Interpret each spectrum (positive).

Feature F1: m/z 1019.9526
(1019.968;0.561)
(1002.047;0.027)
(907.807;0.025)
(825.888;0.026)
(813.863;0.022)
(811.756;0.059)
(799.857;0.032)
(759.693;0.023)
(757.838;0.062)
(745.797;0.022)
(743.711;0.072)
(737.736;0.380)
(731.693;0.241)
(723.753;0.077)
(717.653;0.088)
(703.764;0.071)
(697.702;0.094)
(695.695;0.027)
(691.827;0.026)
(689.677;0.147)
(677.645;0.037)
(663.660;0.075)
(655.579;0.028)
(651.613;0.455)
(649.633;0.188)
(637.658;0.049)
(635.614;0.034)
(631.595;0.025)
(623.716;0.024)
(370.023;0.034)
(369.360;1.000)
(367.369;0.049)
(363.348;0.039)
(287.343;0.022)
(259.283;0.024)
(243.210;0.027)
Best ion formula, uncertain: C72H123O2+. This scan alone may not settle the call. Much of the strong signal is not assigned to this ion. It comes off at 29.3 min.

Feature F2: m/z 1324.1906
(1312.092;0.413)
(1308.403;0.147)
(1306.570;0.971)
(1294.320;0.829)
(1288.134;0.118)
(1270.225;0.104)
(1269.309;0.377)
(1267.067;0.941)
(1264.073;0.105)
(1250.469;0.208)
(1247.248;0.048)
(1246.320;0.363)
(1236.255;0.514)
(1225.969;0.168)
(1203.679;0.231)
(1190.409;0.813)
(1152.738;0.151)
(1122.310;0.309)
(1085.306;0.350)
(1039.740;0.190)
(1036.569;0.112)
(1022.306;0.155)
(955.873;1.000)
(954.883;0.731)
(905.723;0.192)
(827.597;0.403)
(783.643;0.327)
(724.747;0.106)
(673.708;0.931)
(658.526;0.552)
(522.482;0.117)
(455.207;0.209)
Best ion formula, uncertain: C90H156NaO4+. This ion alone may not settle the call. It comes off at 29.3 min.

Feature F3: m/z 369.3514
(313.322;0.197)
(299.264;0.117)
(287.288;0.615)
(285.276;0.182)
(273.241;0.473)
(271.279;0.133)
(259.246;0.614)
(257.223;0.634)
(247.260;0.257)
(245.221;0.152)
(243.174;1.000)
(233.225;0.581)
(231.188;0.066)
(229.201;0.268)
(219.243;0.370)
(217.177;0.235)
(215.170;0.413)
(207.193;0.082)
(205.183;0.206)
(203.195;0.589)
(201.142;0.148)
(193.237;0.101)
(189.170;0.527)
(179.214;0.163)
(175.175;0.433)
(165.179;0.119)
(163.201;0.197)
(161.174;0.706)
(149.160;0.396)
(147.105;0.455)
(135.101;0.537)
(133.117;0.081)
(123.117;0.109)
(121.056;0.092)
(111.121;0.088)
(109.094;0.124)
Best ion formula, uncertain: C27H45+. This scan alone may not settle the call. Much of the strong signal is not assigned to this ion. It comes off at 29.4 min.

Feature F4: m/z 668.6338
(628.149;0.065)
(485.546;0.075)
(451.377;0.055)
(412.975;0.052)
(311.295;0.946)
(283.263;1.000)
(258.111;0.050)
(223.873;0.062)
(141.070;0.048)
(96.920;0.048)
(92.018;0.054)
Best ion formula, uncertain: C45H82NO2+. Estimated probability 0.82. It comes off at 29.4 min.
Peak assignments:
- 311.295 C20H39O2+
- 283.263 C18H35O2+
- 141.070 C11H9+

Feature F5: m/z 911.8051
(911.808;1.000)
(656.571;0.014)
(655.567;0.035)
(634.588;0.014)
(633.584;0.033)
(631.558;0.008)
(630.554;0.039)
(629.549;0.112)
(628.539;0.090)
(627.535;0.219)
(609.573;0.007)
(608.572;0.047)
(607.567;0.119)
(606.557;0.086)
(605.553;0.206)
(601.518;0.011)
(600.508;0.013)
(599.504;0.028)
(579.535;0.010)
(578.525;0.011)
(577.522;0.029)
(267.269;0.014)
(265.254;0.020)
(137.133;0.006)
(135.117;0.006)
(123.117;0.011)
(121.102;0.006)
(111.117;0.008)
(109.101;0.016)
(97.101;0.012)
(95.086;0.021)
Ion C57H108NaO6+, likely [M+Na]+ of C57H108O6; structure open. Class: Glycerolipids. Estimated probability 0.87. It comes off at 29.5 min.
Peak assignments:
- 911.808 C57H108NaO6+ (precursor)
- 655.567 C41H76NaO4+
- 633.584 C41H77O4+
- 627.535 C39H72NaO4+
- 607.567 C39H75O4+
- 605.553 C39H73O4+
- 599.504 C37H68NaO4+
- 577.522 C37H69O4+
- 267.269 C18H35O+
- 265.254 C18H33O+
- 123.117 C9H15+
- 109.101 C8H13+
- 97.101 C7H13+
- 95.086 C7H11+

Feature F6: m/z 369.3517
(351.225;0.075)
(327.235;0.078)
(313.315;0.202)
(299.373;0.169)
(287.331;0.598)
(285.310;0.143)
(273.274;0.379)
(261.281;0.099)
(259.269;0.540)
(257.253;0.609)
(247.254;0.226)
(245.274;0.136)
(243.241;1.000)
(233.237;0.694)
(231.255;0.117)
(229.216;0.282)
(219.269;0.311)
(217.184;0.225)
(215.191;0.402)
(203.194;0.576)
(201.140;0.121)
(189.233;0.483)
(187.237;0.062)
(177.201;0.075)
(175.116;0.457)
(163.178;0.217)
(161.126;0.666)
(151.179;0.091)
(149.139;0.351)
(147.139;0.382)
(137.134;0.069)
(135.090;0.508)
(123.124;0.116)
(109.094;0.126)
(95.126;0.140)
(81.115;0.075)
Best ion formula, uncertain: C27H45+. This scan alone may not settle the call. Much of the strong signal is not assigned to this ion. It comes off at 29.5 min.

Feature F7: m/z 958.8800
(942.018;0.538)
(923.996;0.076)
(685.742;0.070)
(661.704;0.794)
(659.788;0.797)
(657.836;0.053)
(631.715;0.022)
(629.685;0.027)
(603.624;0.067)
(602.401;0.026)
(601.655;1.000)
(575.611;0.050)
Best ion formula, uncertain: C61H116NO6+. This scan alone may not settle the call. It comes off at 29.6 min.

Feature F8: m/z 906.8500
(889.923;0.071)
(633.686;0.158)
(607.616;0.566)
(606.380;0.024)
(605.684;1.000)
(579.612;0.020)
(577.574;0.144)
Best ion formula, uncertain: C57H112NO6+. This scan alone may not settle the call. Estimated probability 0.79. It comes off at 29.6 min.

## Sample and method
Acquired on: LTQ Velos ETD
Study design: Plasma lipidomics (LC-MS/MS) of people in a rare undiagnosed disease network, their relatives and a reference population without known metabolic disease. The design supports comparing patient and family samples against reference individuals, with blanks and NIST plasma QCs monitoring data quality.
Run type: pooled QC
Method: LC-MS/MS lipidomics positive mode
Dataset: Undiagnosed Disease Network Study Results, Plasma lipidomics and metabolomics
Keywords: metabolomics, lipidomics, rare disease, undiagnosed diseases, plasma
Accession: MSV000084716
